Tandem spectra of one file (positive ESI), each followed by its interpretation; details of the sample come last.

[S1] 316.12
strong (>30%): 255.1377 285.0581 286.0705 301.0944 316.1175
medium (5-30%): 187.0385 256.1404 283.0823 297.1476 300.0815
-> Not annotated. Retention time: 4.1 min.

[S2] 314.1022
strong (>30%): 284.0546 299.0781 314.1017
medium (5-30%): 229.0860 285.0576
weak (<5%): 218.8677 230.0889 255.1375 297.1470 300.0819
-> Not annotated. Retention time: 4.1 min.

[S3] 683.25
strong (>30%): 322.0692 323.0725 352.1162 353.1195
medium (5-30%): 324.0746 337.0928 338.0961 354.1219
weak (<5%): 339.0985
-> Unassigned. Retention time: 4.1 min.

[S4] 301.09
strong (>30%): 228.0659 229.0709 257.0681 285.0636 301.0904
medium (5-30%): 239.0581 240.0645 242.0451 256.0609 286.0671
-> Tentative composition C16H14NO5+. What was isolated is the M+1 isotope of that ion. Estimated probability 0.78. Retention time: 4.1 min.

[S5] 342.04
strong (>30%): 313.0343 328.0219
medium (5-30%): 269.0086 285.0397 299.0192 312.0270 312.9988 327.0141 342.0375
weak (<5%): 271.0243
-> Probably not a sample metabolite as such: iron adduct ion, FeC13H18O7+. Estimated probability 0.68. Retention time: 4.1 min.

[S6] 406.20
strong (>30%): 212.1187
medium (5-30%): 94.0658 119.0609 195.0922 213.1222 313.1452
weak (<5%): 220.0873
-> Low-mass fragments fit 119.0609 C7H7N2+, 94.0658 C6H8N+. Retention time: 4.1 min.

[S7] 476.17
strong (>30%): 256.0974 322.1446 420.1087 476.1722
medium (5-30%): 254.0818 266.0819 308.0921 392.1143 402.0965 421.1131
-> Unknown. Retention time: 4.2 min.

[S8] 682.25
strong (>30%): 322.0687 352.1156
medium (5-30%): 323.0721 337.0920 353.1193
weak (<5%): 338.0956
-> Not annotated. Retention time: 4.2 min.

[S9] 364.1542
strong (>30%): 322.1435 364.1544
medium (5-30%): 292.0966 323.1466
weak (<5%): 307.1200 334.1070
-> No confident match or formula. Retention time: 4.2 min.

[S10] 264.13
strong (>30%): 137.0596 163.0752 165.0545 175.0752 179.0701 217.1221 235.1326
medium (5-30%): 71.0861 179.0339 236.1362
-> Probably not a sample metabolite as such: calcium adduct ion, CaC10H26NO2S+. Estimated probability 0.56. Retention time: 4.2 min.

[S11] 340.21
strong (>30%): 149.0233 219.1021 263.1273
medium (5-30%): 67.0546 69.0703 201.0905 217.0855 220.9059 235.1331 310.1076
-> Low-mass fragments fit 69.0703 C5H9+, 67.0546 C5H7+. Retention time: 4.2 min.

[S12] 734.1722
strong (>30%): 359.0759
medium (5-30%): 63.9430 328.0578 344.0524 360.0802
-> No confident match or formula. Retention time: 4.3 min.

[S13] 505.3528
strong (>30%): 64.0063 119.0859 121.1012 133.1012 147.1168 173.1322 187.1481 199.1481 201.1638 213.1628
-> Low-mass fragments fit 173.1322 C13H17+, 147.1168 C11H15+, 133.1012 C10H13+, 121.1012 C9H13+, 119.0859 C9H11+. Retention time: 4.3 min.

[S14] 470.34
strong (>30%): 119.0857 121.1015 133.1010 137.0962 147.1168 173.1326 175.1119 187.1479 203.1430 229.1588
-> Low-mass fragments fit 173.1326 C13H17+, 147.1168 C11H15+, 137.0962 C9H13O+, 133.1010 C10H13+, 121.1015 C9H13+, 119.0857 C9H11+. Retention time: 4.3 min.

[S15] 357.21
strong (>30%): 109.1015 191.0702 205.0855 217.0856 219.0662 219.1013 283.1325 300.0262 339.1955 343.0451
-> Low-mass fragments fit 109.1015 C8H13+. Retention time: 4.3 min.

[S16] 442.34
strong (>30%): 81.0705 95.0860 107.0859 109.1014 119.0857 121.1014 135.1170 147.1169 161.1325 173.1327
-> Ion formula C29H45O3+; adduct and structure open. What was isolated is the M+1 isotope of that ion. Estimated probability 0.98. Retention time: 4.4 min.

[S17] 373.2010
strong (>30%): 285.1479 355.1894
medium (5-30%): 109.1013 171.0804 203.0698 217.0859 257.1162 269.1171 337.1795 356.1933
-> Low-mass fragments fit 109.1013 C8H13+. Retention time: 4.4 min.

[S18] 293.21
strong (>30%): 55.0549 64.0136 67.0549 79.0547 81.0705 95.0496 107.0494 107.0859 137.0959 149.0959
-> Low-mass fragments fit 107.0859 C8H11+, 107.0494 C7H7O+, 95.0496 C6H7O+, 81.0705 C6H9+, 79.0547 C6H7+, 67.0549 C5H7+, 55.0549 C4H7+. Retention time: 4.4 min.

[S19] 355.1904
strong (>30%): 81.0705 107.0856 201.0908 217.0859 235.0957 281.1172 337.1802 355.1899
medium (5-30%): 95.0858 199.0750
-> Low-mass fragments fit 107.0856 C8H11+, 95.0858 C7H11+, 81.0705 C6H9+. Retention time: 4.4 min.

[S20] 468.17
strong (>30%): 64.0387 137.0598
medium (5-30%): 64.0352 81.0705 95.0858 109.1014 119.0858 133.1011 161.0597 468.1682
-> Low-mass fragments fit 133.1011 C10H13+, 119.0858 C9H11+, 109.1014 C8H13+, 95.0858 C7H11+, 81.0705 C6H9+. Retention time: 4.4 min.

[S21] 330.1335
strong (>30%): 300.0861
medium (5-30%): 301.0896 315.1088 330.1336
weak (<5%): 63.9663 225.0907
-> Unknown. Retention time: 4.4 min.

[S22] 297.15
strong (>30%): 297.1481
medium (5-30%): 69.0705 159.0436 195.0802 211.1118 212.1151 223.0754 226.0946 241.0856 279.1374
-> Low-mass fragments fit 69.0705 C5H9+. Retention time: 4.5 min.

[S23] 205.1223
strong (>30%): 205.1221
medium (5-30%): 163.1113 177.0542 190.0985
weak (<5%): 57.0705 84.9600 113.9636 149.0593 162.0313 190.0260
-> Low-mass fragments fit 57.0705 C4H9+. Retention time: 4.5 min.

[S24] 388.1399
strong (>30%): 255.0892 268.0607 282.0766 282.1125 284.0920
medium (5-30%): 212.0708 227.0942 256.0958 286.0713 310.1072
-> No annotation. Retention time: 4.5 min.

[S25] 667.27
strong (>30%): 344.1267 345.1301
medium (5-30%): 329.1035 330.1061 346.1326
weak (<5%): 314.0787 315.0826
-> No annotation. Retention time: 4.5 min.

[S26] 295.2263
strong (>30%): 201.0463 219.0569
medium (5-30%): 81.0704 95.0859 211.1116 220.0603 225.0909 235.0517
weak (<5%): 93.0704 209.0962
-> Low-mass fragments fit 95.0859 C7H11+, 81.0704 C6H9+. Retention time: 4.5 min.

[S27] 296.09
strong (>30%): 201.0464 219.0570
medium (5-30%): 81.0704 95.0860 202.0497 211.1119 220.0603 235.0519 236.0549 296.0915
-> Low-mass fragments fit 95.0860 C7H11+, 81.0704 C6H9+. Retention time: 4.6 min.

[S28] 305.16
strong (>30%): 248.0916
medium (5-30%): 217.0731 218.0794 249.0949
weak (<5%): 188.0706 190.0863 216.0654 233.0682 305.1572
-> Not annotated. Retention time: 4.6 min.

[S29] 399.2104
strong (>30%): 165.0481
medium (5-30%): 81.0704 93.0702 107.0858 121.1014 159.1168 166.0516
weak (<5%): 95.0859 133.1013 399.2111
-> Low-mass fragments fit 159.1168 C12H15+, 121.1014 C9H13+, 107.0858 C8H11+, 93.0702 C7H9+, 81.0704 C6H9+. Retention time: 4.6 min.

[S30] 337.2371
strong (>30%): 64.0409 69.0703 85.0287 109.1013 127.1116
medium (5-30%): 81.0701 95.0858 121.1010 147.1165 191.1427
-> Low-mass fragments fit 147.1165 C11H15+, 127.1116 C8H15O+, 121.1010 C9H13+, 109.1013 C8H13+, 95.0858 C7H11+, 85.0287 C4H5O2+, 81.0701 C6H9+, 69.0703 C5H9+. Retention time: 4.6 min.

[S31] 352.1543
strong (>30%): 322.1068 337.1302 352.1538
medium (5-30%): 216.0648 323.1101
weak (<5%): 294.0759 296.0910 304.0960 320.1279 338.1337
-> No annotation. Retention time: 4.6 min.

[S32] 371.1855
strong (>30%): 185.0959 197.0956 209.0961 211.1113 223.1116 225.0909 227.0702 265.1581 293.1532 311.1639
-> No annotation. Retention time: 4.7 min.

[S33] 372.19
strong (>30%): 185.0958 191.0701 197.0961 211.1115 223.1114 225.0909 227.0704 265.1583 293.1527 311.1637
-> Tentative composition C22H27O5+. What was isolated is the M+1 isotope of that ion. Estimated probability 0.54. Retention time: 4.7 min.

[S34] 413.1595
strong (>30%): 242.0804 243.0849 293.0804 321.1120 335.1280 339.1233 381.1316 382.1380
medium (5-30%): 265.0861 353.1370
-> Unknown. Retention time: 4.7 min.

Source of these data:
Organism: Euphorbiaceae
Mass spectrometer: Q-Exactive Plus
Preparation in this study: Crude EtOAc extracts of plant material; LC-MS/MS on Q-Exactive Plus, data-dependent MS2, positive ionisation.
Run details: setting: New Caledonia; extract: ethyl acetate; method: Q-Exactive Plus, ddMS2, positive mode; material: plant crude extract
Study: New Caledonian Euphorbiaceae part2
